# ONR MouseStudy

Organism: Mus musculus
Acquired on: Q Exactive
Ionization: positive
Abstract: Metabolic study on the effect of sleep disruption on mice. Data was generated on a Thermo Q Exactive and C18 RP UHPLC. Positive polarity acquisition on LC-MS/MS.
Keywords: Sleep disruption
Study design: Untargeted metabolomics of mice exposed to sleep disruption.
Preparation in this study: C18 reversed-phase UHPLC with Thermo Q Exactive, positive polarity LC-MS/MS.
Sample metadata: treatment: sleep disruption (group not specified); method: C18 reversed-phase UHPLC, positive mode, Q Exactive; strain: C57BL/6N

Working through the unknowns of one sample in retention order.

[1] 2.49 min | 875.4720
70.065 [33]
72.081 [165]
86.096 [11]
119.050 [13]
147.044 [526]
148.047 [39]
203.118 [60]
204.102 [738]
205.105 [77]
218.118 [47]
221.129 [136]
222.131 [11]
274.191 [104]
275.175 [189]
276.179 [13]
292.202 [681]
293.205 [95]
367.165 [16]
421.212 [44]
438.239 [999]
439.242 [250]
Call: Tentative composition C50H63N6O8+.
Peaks: m/z 72.081 C4H10N+; m/z 147.044 C9H7O2+; m/z 203.118 C12H15N2O+; m/z 204.102 C12H14NO2+; m/z 218.118 C13H16NO2+; m/z 221.129 C12H17N2O2+; m/z 274.191 C16H24N3O+; m/z 275.175 C16H23N2O2+; m/z 292.202 C16H26N3O2+; m/z 438.239 C25H32N3O4+

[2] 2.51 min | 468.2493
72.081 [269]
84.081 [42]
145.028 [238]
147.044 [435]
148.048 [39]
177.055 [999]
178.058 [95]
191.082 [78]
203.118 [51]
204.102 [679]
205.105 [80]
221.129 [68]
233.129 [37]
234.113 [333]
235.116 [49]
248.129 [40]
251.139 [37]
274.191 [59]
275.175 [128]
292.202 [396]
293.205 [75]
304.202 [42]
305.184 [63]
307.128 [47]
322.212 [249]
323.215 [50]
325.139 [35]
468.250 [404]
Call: [M+H]+ of C26H33N3O5; a weak lead is COc1cc(C=CC(=O)NCCCCNCCCNC(=O)C=Cc2ccc(O)cc2)ccc1O or something close to it.
Peaks: m/z 72.081 C4H10N+; m/z 84.081 C5H10N+; m/z 145.028 C9H5O2+; m/z 147.044 C9H7O2+; m/z 177.055 C10H9O3+; m/z 191.082 C10H11N2O2+; m/z 203.118 C12H15N2O+; m/z 204.102 C12H14NO2+; m/z 221.129 C12H17N2O2+; m/z 234.113 C13H16NO3+; m/z 274.191 C16H24N3O+; m/z 275.175 C16H23N2O2+; m/z 292.202 C16H26N3O2+; m/z 304.202 C17H26N3O2+; m/z 307.128 C15H19N2O5+; m/z 322.212 C17H28N3O3+; m/z 468.250 C26H34N3O5+ precursor
Possible structures for C26H33N3O5 [M+H]+ (probability): COc1cc(C=CC(=O)NCCCCNCCCNC(=O)C=Cc2ccc(O)cc2)ccc1O (0.04); COc1cc(C=CC(=O)NCCCN(CCCCN)C(=O)C=Cc2ccc(O)cc2)ccc1O (0.04); COc1cc(C=CC(=O)NCCCNCCCCNC(=O)C=Cc2ccc(O)cc2)ccc1O (0.03); COc1cc(C=CC(=O)N(CCCCN)CCCNC(=O)C=Cc2ccc(O)cc2)ccc1O (0.03); not listed (0.86)

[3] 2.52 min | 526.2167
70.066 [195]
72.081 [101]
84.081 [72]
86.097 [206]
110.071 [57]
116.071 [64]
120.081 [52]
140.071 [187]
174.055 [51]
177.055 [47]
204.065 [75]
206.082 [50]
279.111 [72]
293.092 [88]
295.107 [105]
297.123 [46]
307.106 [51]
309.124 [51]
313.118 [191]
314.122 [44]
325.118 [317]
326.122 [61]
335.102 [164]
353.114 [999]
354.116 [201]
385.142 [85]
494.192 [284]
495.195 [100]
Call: Tentative composition C27H32N3O8+.
Peaks: m/z 70.066 C4H8N+; m/z 72.081 C4H10N+; m/z 84.081 C5H10N+; m/z 86.097 C5H12N+; m/z 110.071 C5H8N3+; m/z 116.071 C5H10NO2+; m/z 120.081 C8H10N+; m/z 140.071 C7H10NO2+; m/z 174.055 C10H8NO2+; m/z 177.055 C10H9O3+; m/z 204.065 C11H10NO3+; m/z 206.082 C11H12NO3+; m/z 293.092 C17H13N2O3+; m/z 295.107 C17H15N2O3+; m/z 297.123 C17H17N2O3+; m/z 307.106 C18H15N2O3+; m/z 309.124 C18H17N2O3+; m/z 313.118 C17H17N2O4+; m/z 325.118 C18H17N2O4+; m/z 335.102 C19H15N2O4+; m/z 353.114 C19H17N2O5+; m/z 385.142 C25H21O4+; m/z 494.192 C26H28N3O7+ (CH4O lost)

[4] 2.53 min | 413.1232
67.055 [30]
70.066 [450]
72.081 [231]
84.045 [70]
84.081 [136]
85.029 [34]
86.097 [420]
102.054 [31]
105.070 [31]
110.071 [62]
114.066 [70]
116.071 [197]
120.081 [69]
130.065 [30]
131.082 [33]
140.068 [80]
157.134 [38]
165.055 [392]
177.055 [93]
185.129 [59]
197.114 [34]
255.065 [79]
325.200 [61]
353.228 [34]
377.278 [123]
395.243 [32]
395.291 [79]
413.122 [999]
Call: Candidate ion formulas, none certain: C15H21N6O6S+ (score 0.09, explains 83%). By mass alone: 157.134 C8H17N2O+, 131.082 C5H11N2O2+, 130.065 C9H8N+, 120.081 C8H10N+, 116.071 C5H10NO2+, 114.066 C4H8N3O+, 110.071 C5H8N3+, 105.070 C8H9+, 102.054 C4H8NO2+, 86.097 C5H12N+, 85.029 C4H5O2+, 84.081 C5H10N+, 84.045 C4H6NO+, 72.081 C4H10N+, 70.066 C4H8N+, 67.055 C5H7+. Possible markers: 120.081 (phenylalanine immonium), 86.097 (leucine or isoleucine immonium), 84.081 (lysine or pipecolate immonium).

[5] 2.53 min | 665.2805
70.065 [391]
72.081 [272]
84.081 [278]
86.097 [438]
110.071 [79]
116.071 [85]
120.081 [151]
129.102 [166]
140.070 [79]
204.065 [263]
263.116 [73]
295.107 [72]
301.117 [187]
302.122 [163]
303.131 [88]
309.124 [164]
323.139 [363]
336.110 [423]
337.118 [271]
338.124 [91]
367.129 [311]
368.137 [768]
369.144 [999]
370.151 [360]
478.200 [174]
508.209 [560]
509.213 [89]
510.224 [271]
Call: Likely formula C34H40N4O10 ([M+H]+, ion C34H41N4O10+). A better scan would help confirm this.
Peaks: m/z 70.065 C4H8N+; m/z 72.081 C4H10N+; m/z 84.081 C5H10N+; m/z 86.097 C5H12N+; m/z 110.071 C5H8N3+; m/z 116.071 C5H10NO2+; m/z 120.081 C8H10N+; m/z 129.102 C6H13N2O+; m/z 140.070 C7H10NO2+; m/z 204.065 C11H10NO3+; m/z 295.107 C17H15N2O3+; m/z 301.117 C13H19NO7+•; m/z 303.131 C11H19N4O6+; m/z 309.124 C18H17N2O3+; m/z 323.139 C19H19N2O3+; m/z 336.110 C19H16N2O4+•; m/z 337.118 C19H17N2O4+; m/z 367.129 C20H19N2O5+; m/z 368.137 C20H20N2O5+•; m/z 369.144 C20H21N2O5+; m/z 370.151 C17H24NO8+; m/z 508.209 C27H30N3O7+; m/z 510.224 C27H32N3O7+

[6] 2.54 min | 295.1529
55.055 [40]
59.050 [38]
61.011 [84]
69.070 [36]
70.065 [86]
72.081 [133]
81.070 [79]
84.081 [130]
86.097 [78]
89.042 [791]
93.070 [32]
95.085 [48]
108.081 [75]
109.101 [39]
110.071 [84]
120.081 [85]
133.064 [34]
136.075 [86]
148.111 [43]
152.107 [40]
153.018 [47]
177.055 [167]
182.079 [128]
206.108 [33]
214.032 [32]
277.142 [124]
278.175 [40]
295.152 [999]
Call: Losses from the precursor: H2O to 277.142. By mass alone: 148.111 C10H14N+, 120.081 C8H10N+, 110.071 C5H8N3+, 108.081 C7H10N+, 95.085 C7H11+, 86.097 C5H12N+, 84.081 C5H10N+, 81.070 C6H9+, 72.081 C4H10N+, 70.065 C4H8N+, 55.055 C4H7+. Possible markers: 84.081 (lysine or pipecolate immonium).

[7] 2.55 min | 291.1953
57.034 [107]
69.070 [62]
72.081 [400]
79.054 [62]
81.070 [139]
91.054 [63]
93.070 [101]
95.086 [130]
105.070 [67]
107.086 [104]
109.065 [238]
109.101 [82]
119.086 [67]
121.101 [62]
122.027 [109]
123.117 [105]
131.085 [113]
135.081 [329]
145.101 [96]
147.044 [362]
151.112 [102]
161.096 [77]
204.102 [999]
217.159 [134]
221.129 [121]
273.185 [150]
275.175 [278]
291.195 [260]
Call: Ion formula C18H27O3+; adduct and structure open.
Peaks: m/z 57.034 C3H5O+; m/z 69.070 C5H9+; m/z 79.054 C6H7+; m/z 81.070 C6H9+; m/z 91.054 C7H7+; m/z 93.070 C7H9+; m/z 95.086 C7H11+; m/z 105.070 C8H9+; m/z 107.086 C8H11+; m/z 109.065 C7H9O+; m/z 109.101 C8H13+; m/z 119.086 C9H11+; m/z 121.101 C9H13+; m/z 123.117 C9H15+; m/z 131.085 C10H11+; m/z 135.081 C9H11O+; m/z 145.101 C11H13+; m/z 147.044 C9H7O2+; m/z 151.112 C10H15O+; m/z 161.096 C11H13O+; m/z 217.159 C15H21O+ (C3H6O2 lost); m/z 273.185 C18H25O2+ (H2O lost); m/z 291.195 C18H27O3+ precursor

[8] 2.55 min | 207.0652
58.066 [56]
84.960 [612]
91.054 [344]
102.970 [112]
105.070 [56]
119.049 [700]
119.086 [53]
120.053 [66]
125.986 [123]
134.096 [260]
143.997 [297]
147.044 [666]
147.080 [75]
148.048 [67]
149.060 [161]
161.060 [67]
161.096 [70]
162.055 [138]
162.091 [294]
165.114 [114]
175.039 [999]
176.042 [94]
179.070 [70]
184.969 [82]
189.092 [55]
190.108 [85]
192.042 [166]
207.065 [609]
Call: [M+H-H2O]+ of C11H12O5, probably Sinapic acid, COc1cc(C=CC(=O)O)cc(OC)c1O. Likely class: Cinnamic acids and derivatives.
Peaks: m/z 91.054 C7H7+ benzyl/tropylium; m/z 105.070 C8H9+; m/z 119.049 C8H7O+ (C3H4O3 lost); m/z 119.086 C9H11+ (C2O4 lost); m/z 147.044 C9H7O2+ coumaroyl acylium; m/z 149.060 C9H9O2+ (C2H2O2 lost); m/z 161.060 C10H9O2+ (CH2O2 lost); m/z 175.039 C10H7O3+ (CH4O lost); m/z 179.070 C10H11O3+ (CO lost); m/z 192.042 C10H8O4+•; m/z 207.065 C11H11O4+ precursor
Possible structures for C11H12O5 [M+H-H2O]+ (probability): Sinapic acid, COc1cc(C=CC(=O)O)cc(OC)c1O (0.81); not listed (0.19)

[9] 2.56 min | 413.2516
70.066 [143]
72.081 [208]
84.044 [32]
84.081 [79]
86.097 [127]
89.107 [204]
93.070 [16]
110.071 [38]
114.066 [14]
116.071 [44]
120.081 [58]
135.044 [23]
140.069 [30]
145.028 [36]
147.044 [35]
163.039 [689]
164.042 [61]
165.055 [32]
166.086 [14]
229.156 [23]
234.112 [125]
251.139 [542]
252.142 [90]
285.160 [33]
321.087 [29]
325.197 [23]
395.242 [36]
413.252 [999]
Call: By mass alone: 120.081 C8H10N+, 116.071 C5H10NO2+, 110.071 C5H8N3+, 89.107 C4H13N2+, 86.097 C5H12N+, 84.081 C5H10N+, 72.081 C4H10N+, 70.066 C4H8N+. Possible markers: 86.097 (leucine or isoleucine immonium), 70.066 (proline immonium).

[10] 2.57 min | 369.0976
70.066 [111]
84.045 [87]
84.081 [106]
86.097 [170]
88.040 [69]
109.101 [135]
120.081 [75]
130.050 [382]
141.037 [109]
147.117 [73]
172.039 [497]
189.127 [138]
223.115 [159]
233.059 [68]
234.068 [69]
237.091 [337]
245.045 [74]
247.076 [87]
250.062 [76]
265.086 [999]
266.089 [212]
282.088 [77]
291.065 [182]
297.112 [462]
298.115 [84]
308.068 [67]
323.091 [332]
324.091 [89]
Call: Losses from the precursor: CH2O2 to 323.091. By mass alone: 147.117 C11H15+, 130.050 C5H8NO3+, 120.081 C8H10N+, 109.101 C8H13+, 88.040 C3H6NO2+, 86.097 C5H12N+, 84.081 C5H10N+, 84.045 C4H6NO+, 70.066 C4H8N+. Possible markers: 86.097 (leucine or isoleucine immonium).

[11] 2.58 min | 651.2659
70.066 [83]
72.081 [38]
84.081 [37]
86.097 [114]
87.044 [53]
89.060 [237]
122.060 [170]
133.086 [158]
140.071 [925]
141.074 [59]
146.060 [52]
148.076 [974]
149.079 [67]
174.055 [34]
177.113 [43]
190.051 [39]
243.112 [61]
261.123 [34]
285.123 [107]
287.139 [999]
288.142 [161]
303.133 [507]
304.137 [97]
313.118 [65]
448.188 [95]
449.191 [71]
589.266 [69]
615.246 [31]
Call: Tentative composition C33H39N4O10+.
Peaks: m/z 70.066 C4H8N+; m/z 86.097 C5H12N+; m/z 87.044 C4H7O2+; m/z 89.060 C4H9O2+; m/z 122.060 C7H8NO+; m/z 133.086 C6H13O3+; m/z 140.071 C7H10NO2+; m/z 146.060 C9H8NO+; m/z 148.076 C9H10NO+; m/z 177.113 C8H17O4+; m/z 243.112 C14H15N2O2+; m/z 285.123 C16H17N2O3+; m/z 287.139 C16H19N2O3+; m/z 303.133 C16H19N2O4+; m/z 313.118 C17H17N2O4+; m/z 448.188 C25H26N3O5+; m/z 449.191 C22H29N2O8+; m/z 589.266 C32H37N4O7+ (CH2O3 lost)

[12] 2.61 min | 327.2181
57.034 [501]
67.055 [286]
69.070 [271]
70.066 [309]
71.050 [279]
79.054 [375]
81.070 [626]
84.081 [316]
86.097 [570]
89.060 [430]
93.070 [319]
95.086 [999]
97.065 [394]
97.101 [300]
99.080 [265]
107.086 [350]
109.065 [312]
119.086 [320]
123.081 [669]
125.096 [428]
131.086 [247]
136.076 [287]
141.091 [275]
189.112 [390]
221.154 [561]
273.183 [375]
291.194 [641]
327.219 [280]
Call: By mass alone: 136.076 C8H10NO+, 125.096 C8H13O+, 123.081 C8H11O+, 119.086 C9H11+, 107.086 C8H11+, 99.080 C6H11O+, 97.101 C7H13+, 95.086 C7H11+, 93.070 C7H9+, 89.060 C4H9O2+, 86.097 C5H12N+, 84.081 C5H10N+, 81.070 C6H9+, 79.054 C6H7+, 71.050 C4H7O+, 70.066 C4H8N+, 69.070 C5H9+, 67.055 C5H7+, 57.034 C3H5O+. Possible markers: 136.076 (tyrosine immonium), 89.060 (polyethylene glycol unit), 86.097 (leucine or isoleucine immonium).

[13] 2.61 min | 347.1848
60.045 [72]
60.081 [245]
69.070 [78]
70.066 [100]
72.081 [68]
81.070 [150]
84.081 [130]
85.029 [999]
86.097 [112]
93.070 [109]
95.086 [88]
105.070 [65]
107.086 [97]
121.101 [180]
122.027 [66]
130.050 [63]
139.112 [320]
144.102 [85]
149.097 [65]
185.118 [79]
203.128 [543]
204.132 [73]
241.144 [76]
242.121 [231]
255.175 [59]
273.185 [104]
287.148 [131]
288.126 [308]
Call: Losses from the precursor: C2H2O3 to 273.185. By mass alone: 149.097 C10H13O+, 139.112 C9H15O+, 130.050 C5H8NO3+, 121.101 C9H13+, 107.086 C8H11+, 105.070 C8H9+, 95.086 C7H11+, 93.070 C7H9+, 86.097 C5H12N+, 85.029 C4H5O2+, 84.081 C5H10N+, 81.070 C6H9+, 72.081 C4H10N+, 70.066 C4H8N+, 69.070 C5H9+, 60.081 C3H10N+, 60.045 C2H6NO+. Possible markers: 85.029 (the acylcarnitine marker).

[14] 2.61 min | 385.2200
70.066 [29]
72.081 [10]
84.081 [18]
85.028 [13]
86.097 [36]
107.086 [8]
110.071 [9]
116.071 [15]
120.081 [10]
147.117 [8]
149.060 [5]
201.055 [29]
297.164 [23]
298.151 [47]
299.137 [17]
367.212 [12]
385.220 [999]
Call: By mass alone: 147.117 C11H15+, 120.081 C8H10N+, 116.071 C5H10NO2+, 110.071 C5H8N3+, 107.086 C8H11+, 86.097 C5H12N+, 85.028 C4H5O2+, 84.081 C5H10N+, 72.081 C4H10N+, 70.066 C4H8N+. Possible markers: 120.081 (phenylalanine immonium), 110.071 (histidine immonium), 86.097 (leucine or isoleucine immonium).

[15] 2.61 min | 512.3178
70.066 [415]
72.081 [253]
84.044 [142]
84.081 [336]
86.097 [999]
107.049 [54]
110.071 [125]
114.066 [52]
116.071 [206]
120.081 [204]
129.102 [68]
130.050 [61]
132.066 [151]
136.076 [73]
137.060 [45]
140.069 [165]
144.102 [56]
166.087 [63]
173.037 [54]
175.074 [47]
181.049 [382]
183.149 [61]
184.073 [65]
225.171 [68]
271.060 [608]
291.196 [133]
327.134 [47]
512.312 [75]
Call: By mass alone: 144.102 C7H14NO2+, 136.076 C8H10NO+, 132.066 C5H10NO3+, 130.050 C5H8NO3+, 120.081 C8H10N+, 116.071 C5H10NO2+, 114.066 C4H8N3O+, 107.049 C7H7O+, 86.097 C5H12N+, 84.081 C5H10N+, 84.044 C4H6NO+, 72.081 C4H10N+, 70.066 C4H8N+. Possible markers: 120.081 (phenylalanine immonium), 84.081 (lysine or pipecolate immonium), 70.066 (proline immonium).

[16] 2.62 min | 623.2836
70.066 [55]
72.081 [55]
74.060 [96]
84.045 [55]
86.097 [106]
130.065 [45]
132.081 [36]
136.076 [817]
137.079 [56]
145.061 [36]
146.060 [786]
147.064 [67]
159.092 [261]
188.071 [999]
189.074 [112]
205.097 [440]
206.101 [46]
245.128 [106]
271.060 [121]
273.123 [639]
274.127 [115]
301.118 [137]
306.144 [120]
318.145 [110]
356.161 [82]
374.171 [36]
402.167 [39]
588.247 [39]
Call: Tentative composition C31H39N6O8+.
Peaks: m/z 70.066 C4H8N+; m/z 72.081 C4H10N+; m/z 74.060 C3H8NO+; m/z 84.045 C4H6NO+; m/z 86.097 C5H12N+; m/z 130.065 C9H8N+; m/z 136.076 C8H10NO+; m/z 146.060 C9H8NO+; m/z 159.092 C10H11N2+; m/z 188.071 C11H10NO2+; m/z 205.097 C11H13N2O2+; m/z 245.128 C14H17N2O2+; m/z 273.123 C15H17N2O3+; m/z 301.118 C16H17N2O4+; m/z 306.144 C15H20N3O4+; m/z 318.145 C16H20N3O4+; m/z 356.161 C19H22N3O4+

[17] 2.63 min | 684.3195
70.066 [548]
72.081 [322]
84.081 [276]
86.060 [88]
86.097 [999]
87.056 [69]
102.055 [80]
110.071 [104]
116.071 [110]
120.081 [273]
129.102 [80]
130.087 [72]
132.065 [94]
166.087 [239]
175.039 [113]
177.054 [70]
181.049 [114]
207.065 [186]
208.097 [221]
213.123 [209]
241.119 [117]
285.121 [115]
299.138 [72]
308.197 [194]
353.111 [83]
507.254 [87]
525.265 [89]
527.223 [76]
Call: Candidate ion formulas, none certain: C28H50N3O16+ (score 0.44, explains 100%). By mass alone: 132.065 C5H10NO3+, 130.087 C6H12NO2+, 129.102 C6H13N2O+, 120.081 C8H10N+, 116.071 C5H10NO2+, 102.055 C4H8NO2+, 87.056 C3H7N2O+, 86.097 C5H12N+, 86.060 C4H8NO+, 84.081 C5H10N+, 72.081 C4H10N+, 70.066 C4H8N+. Possible markers: 120.081 (phenylalanine immonium), 86.097 (leucine or isoleucine immonium), 84.081 (lysine or pipecolate immonium).

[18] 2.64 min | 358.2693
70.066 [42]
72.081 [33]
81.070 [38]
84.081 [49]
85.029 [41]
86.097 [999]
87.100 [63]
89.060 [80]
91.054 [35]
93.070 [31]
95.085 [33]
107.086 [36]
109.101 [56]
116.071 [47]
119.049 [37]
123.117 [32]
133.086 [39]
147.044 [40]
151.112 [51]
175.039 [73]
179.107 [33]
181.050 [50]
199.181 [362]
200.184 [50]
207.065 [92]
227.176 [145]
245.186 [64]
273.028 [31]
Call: Likely formula C18H35N3O4 ([M+H]+, ion C18H36N3O4+).
Peaks: m/z 70.066 C4H8N+; m/z 84.081 C5H10N+; m/z 85.029 C4H5O2+; m/z 86.097 C5H12N+; m/z 109.101 C8H13+; m/z 116.071 C5H10NO2+; m/z 151.112 C10H15O+; m/z 175.039 C10H7O3+; m/z 181.050 C9H9O4+; m/z 199.181 C11H23N2O+; m/z 227.176 C12H23N2O2+; m/z 245.186 C12H25N2O3+
Possible structures for C18H35N3O4 [M+H]+ (probability): Leu-leu-leu, CC(C)CC(N)C(=O)NC(CC(C)C)C(=O)NC(CC(C)C)C(=O)O (0.15); Ile-Ile-Ile, CCC(C)C(N)C(=O)NC(C(=O)NC(C(=O)O)C(C)CC)C(C)CC (0.04); not listed (0.81)

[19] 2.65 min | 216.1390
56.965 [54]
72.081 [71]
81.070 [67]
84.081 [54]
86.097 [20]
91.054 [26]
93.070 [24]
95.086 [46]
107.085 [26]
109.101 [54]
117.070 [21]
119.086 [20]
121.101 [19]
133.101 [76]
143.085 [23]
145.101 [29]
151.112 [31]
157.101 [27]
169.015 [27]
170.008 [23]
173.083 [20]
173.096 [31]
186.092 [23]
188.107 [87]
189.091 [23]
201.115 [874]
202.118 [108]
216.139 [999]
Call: Likely formula C14H17NO ([M+H]+, ion C14H18NO+).
Peaks: m/z 72.081 C4H10N+; m/z 81.070 C6H9+; m/z 84.081 C5H10N+; m/z 95.086 C7H11+; m/z 109.101 C8H13+; m/z 133.101 C10H13+ (C4H5NO lost); m/z 188.107 C12H14NO+ (C2H4 lost); m/z 201.115 C13H15NO+•; m/z 216.139 C14H18NO+ precursor
Possible structures for C14H17NO [M+H]+ (probability): 6-methoxy-4a-methyl-1,2,3,4-tetrahydrocarbazole, COc1ccc2c(c1)C1(C)CCCCC1=N2 (0.06); 7-methoxy-9-methyl-1,2,3,4-tetrahydrocarbazole, COc1ccc2c3c(n(C)c2c1)CCCC3 (0.05); 8-methoxy-5-methyl-2,3,4,9-tetrahydro-1H-carbazole, COc1ccc(C)c2c3c([nH]c12)CCCC3 (0.05); COc1cc2c3c(c1)c(C)c(C)n3CCC2 (0.04); 8-methoxy-9-methyl-1,2,3,4-tetrahydrocarbazole, COc1cccc2c3c(n(C)c12)CCCC3 (0.04); not listed (0.76)
